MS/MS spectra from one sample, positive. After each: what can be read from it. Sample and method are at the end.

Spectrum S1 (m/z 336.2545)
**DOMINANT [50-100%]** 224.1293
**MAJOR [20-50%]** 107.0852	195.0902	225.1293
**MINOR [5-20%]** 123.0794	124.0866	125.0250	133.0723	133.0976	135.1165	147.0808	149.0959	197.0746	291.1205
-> Tentative composition C20H34NO3+. (p = 0.85). Elutes at 8.4 min.
Annotated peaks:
  107.0852: C8H11+
  123.0794: C8H11O+
  135.1165: C10H15+
  147.0808: C10H11O+
  149.0959: C10H13O+
  195.0902: C10H13NO3+•
  224.1293: C12H18NO3+

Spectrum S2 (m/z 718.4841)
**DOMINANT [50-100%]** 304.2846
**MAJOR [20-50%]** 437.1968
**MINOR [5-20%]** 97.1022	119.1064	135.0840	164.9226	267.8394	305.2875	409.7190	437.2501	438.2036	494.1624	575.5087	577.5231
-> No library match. No confident formula. By mass alone: 119.1064 C6H15O2+, 97.1022 C7H13+. Elutes at 6.0 min.

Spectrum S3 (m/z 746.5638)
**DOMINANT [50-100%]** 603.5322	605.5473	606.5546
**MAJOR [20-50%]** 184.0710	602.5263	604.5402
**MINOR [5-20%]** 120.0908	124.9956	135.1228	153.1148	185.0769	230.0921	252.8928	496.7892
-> Tentative composition C41H81NO8P+. Class: Glycerophospholipids. (p = 0.74). Elutes at 13.2 min.
Annotated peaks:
  230.0921: C10H17NO3P+
  602.5263: C35H73NO4P+
  603.5322: C39H71O4+
  604.5402: C35H75NO4P+
  605.5473: C39H73O4+
  606.5546: C35H77NO4P+

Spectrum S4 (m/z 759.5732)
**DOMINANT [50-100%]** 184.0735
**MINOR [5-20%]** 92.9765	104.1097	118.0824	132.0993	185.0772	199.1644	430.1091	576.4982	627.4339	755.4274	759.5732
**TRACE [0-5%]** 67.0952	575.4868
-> Probably PC 34:2, C42H80NO8P, as [M+H]+. The selected precursor is its M+1 isotope peak. (p = 0.71). Elutes at 12.8 min.

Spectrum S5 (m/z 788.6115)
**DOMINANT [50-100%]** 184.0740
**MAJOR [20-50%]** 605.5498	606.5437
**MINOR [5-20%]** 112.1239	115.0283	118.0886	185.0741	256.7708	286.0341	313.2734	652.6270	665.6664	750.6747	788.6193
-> Likely formula C44H86NO8P ([M+H]+, ion C44H87NO8P+). (p = 0.74). Elutes at 13.4 min.
Annotated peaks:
  313.2734: C19H37O3+
  605.5498: C39H73O4+
  606.5437: C38H72NO4+
  788.6193: precursor

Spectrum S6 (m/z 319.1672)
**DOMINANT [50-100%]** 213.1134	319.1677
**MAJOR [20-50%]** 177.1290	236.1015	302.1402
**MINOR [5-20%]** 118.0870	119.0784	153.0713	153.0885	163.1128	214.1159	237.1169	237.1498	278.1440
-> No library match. No confident formula. Precursor loses NH3 to 302.1402. By mass alone: 118.0870 C5H12NO2+. Elutes at 13.2 min.

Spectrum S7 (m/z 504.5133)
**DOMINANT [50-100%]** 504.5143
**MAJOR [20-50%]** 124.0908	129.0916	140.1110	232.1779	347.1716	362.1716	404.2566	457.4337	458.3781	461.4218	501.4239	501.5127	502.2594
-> Tentative composition C32H67NNaO+. Another ion of the same compound would help confirm this. Much of the strong signal is not assigned to this ion. Elutes at 11.9 min.

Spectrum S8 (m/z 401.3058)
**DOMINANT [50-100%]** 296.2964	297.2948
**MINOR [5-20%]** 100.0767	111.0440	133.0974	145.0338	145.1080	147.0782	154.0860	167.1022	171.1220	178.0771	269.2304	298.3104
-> Tentative composition C26H41O3+. This scan alone may not settle the call. Much of the strong signal is not assigned to this ion. Elutes at 6.7 min.

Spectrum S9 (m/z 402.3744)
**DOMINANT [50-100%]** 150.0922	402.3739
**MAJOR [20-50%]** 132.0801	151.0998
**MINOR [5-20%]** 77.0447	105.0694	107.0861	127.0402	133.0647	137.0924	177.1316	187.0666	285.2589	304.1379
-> Tentative composition C27H48NO+. This scan alone may not settle the call. (p = 0.72). Elutes at 11.0 min.
Annotated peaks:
  105.0694: C8H9+
  107.0861: C8H11+
  132.0801: C9H10N+
  133.0647: C9H9O+
  150.0922: C9H12NO+
  151.0998: C9H13NO+•
  285.2589: C21H33+
  402.3739: precursor

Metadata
Organism or sample type: Pseudomonas aeruginosa
MS platform: maXis
Run details: treatment: no bicarbonate (control); strain: PACF09
Project: Bicarbonate and Pseudomonas 3D
Keywords: 3D Microbial culture
MassIVE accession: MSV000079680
